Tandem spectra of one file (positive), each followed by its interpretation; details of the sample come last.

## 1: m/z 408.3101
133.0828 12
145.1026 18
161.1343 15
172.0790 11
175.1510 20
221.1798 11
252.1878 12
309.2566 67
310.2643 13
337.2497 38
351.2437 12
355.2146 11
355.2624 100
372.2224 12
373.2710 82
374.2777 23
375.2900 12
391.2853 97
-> Likely formula C24H38O4 ([M+NH4]+, ion C24H42NO4+). tR 5.0 min.
Chance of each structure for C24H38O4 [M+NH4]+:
3a,7k-chenodeoxy-cholic-acid, CC(CCC(=O)O)C1CCC2C3C(=O)CC4CC(O)CCC4(C)C3CCC12C, p=0.09
7beta-Hydroxy-12-oxo-5beta-cholan-24-oic Acid, CC(CCC(=O)O)C1CCC2C3C(O)CC4CCCCC4(C)C3CC(=O)C12C, p=0.08
12-Ketolithocholic acid, CC(CCC(=O)O)C1CCC2C3CCC4CC(O)CCC4(C)C3CC(=O)C12C, p=0.08
something else, p=0.75
Peak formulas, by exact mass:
m/z 391.2853 C24H39O4+ (NH3 lost)
m/z 373.2710 C24H37O3+ (H2O + NH3 lost)
m/z 355.2624 C24H35O2+ (2 H2O + NH3 lost)
m/z 337.2497 C24H33O+ (H9NO3 lost)
m/z 310.2643 C23H34+•
m/z 309.2566 C23H33+ (CH9NO4 lost)

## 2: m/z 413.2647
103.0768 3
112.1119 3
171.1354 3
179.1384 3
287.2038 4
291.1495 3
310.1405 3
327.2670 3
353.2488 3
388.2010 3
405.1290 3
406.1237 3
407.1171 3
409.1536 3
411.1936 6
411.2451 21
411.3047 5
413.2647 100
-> Ion formula probably C24H38NaO4+. This scan alone may not settle the call. tR 5.1 min.

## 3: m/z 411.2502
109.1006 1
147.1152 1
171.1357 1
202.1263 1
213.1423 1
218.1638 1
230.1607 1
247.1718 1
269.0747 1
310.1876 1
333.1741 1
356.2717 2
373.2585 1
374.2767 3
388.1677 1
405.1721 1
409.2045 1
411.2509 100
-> Ion formula probably C24H36NaO4+. This scan alone may not settle the call. tR 5.1 min.

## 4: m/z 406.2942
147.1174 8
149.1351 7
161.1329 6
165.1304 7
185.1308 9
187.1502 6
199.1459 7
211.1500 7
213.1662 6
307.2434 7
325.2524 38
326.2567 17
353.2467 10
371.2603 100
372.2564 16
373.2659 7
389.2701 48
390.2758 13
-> Ion formula C24H40NO4+; adduct and structure open. This scan alone may not settle the call. tR 5.1 min.

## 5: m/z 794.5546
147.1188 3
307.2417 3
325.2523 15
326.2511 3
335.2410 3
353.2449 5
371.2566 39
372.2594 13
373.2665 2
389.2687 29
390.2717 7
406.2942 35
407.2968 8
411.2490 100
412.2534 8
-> Ion formula C48H76NO8+; adduct and structure open. This ion alone may not settle the call. tR 5.1 min.
Peak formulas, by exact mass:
m/z 406.2942 C24H40NO4+
m/z 389.2687 C24H37O4+
m/z 371.2566 C24H35O3+
m/z 353.2449 C24H33O2+
m/z 325.2523 C23H33O+

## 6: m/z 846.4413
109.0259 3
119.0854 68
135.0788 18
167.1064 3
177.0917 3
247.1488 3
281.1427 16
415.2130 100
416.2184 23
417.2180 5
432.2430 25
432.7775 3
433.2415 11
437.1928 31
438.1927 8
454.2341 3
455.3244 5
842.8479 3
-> Ion formula probably C48H64NO12+. This ion alone may not settle the call. tR 5.2 min.
Peak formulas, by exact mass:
m/z 438.1927 C25H28NO6+
m/z 437.1928 C26H29O6+
m/z 433.2415 C21H37O9+
m/z 432.2430 C17H38NO11+
m/z 119.0854 C9H11+

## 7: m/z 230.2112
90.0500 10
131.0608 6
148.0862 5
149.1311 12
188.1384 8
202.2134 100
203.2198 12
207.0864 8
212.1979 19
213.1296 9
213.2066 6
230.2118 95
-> Ion formula C13H28NO2+; adduct and structure open. This scan alone may not settle the call. tR 5.2 min.

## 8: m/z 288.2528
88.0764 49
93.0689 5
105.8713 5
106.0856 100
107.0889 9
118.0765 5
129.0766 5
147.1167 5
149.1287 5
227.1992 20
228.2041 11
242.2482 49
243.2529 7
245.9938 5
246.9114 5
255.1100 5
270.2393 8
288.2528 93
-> Likely Lauryl diethanolamide, CCCCCCCCCCCC(=O)N(CCO)CCO or a close isomer (C16H33NO3, [M+H]+). Class: Fatty Acyls. tR 5.2 min.
Chance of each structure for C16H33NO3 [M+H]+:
Lauryl diethanolamide, CCCCCCCCCCCC(=O)N(CCO)CCO, p=0.79
something else, p=0.21
Peak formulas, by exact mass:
m/z 288.2528 C16H34NO3+ precursor
m/z 242.2482 C15H32NO+ (CH2O2 lost)
m/z 227.1992 C14H27O2+ (C2H7NO lost)
m/z 147.1167 C11H15+
m/z 106.0856 C4H12NO2+
m/z 93.0689 C7H9+
m/z 88.0764 C4H10NO+

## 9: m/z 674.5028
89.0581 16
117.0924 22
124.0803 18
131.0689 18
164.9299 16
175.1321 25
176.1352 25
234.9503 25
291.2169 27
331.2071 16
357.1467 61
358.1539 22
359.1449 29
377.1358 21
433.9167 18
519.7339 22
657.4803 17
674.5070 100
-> Ion formula probably C33H72NO12+. This scan alone may not settle the call. tR 5.2 min.

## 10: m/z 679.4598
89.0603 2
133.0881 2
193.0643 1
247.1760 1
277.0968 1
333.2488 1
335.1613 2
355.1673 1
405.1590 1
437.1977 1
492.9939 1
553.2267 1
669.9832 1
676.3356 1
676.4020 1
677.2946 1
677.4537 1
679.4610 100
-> Ion formula probably C33H68NaO12+. This ion alone may not settle the call. tR 5.3 min.

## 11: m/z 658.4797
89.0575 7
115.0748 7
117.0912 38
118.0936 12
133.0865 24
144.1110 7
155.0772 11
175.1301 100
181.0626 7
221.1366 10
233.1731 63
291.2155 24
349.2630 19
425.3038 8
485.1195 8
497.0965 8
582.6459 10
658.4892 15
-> Low-mass fragments fit 133.0865 C6H13O3+, 117.0912 C6H13O2+. tR 5.3 min.

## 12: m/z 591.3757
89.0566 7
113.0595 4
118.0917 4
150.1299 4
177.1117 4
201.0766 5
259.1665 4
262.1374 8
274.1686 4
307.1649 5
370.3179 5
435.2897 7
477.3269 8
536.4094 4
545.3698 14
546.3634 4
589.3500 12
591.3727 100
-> Precursor loses CH2O2 to 545.3698. tR 5.3 min.

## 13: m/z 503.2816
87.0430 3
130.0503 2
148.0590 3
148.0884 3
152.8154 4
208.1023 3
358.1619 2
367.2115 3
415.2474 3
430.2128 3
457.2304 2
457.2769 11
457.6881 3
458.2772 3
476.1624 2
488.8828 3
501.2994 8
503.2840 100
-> Precursor loses CH2O2 to 457.2769. Low-mass fragments fit 130.0503 C5H8NO3+, 87.0430 C4H7O2+. tR 5.3 min.

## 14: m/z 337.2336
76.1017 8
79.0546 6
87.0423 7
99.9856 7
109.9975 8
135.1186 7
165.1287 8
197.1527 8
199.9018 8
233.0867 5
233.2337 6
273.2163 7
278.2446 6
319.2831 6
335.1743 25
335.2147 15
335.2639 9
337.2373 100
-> Precursor loses CH2O2 + H2O to 273.2163. Low-mass fragments fit 79.0546 C6H7+. tR 5.5 min.

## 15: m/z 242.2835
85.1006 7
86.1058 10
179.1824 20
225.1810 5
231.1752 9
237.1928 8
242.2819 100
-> Ion formula probably C16H36N+. tR 5.5 min.

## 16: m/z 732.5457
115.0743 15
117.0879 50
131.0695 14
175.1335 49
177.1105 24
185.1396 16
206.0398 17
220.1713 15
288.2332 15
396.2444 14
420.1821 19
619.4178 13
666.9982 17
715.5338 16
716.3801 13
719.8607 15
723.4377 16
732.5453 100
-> Ion formula probably C36H78NO13+. This scan alone may not settle the call. tR 5.5 min.

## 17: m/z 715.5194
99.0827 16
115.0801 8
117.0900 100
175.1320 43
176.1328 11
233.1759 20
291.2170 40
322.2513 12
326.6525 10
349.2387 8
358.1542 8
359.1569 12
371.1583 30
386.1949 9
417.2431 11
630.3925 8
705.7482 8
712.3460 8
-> Likely PPG (12), CC(O)COC(C)COC(C)COC(C)COC(C)COC(C)COC(C)COC(C)COC(C)COC(C)COC(C)COC(C)CO (C36H74O13, [M+H]+). tR 5.5 min.
Chance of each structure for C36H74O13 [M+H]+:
PPG (12), CC(O)COC(C)COC(C)COC(C)COC(C)COC(C)COC(C)COC(C)COC(C)COC(C)COC(C)COC(C)CO, p=0.79
something else, p=0.21
Peak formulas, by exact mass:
m/z 349.2387 C21H33O4+
m/z 322.2513 C20H34O3+•
m/z 291.2170 C15H31O5+
m/z 175.1320 C9H19O3+
m/z 117.0900 C6H13O2+

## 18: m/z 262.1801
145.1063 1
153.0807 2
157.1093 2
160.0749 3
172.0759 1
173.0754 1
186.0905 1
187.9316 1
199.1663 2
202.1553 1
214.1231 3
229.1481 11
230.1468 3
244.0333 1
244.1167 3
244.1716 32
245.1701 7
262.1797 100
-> Ion formula probably C16H24NO2+. This scan alone may not settle the call. tR 5.6 min.

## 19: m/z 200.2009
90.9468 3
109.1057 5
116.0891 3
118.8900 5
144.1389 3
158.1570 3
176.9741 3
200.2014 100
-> Likely formula C12H25NO ([M+H]+, ion C12H26NO+). tR 5.6 min.

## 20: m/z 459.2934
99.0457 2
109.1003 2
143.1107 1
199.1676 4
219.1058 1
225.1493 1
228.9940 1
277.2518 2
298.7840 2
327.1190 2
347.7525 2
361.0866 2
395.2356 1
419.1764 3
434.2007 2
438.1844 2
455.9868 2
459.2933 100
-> Ion formula C22H44NaO8+; adduct and structure open. This ion alone may not settle the call. tR 5.6 min.

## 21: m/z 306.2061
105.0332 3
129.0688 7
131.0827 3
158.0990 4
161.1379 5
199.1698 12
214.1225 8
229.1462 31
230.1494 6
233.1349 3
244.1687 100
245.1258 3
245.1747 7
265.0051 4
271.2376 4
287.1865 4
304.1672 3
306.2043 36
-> Likely formula C18H27NO3 ([M+H]+, ion C18H28NO3+). tR 5.6 min.
Peak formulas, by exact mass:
m/z 306.2043 C18H28NO3+ precursor
m/z 244.1687 C16H22NO+ (C2H6O2 lost)
m/z 229.1462 C15H19NO+•
m/z 199.1698 C12H23O2+
m/z 129.0688 C10H9+

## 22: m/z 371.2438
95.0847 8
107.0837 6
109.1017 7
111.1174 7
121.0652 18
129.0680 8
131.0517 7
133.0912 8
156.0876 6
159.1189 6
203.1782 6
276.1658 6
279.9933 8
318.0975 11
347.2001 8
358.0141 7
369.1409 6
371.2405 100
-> Low-mass fragments fit 121.0652 C8H9O+, 111.1174 C8H15+, 109.1017 C8H13+, 95.0847 C7H11+. tR 5.6 min.

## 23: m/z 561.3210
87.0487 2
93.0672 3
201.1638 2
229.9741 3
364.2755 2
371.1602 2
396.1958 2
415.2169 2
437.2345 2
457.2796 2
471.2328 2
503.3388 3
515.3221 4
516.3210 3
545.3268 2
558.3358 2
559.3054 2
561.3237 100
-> Ion formula probably C26H50NaO11+. This scan alone may not settle the call. tR 5.6 min.

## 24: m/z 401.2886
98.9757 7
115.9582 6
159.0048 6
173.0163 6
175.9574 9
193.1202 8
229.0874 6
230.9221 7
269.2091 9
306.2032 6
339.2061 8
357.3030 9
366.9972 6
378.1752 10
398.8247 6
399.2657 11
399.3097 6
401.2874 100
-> Ion formula probably C20H42NaO6+. This ion alone may not settle the call. tR 5.6 min.

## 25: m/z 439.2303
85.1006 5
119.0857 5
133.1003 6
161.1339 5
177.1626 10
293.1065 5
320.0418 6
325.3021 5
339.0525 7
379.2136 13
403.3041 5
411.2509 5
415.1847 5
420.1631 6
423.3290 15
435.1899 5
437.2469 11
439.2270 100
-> Ion formula probably C21H36NaO8+. This scan alone may not settle the call. tR 5.7 min.

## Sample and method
Organism: Homo sapiens
MS platform: maXis
Study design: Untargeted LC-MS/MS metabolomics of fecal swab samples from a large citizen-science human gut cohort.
Material: feces
Clinical group: unhealthy (not otherwise specified)
Extract: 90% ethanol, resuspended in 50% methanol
Dataset: AmericanGut3K dataset
Accession: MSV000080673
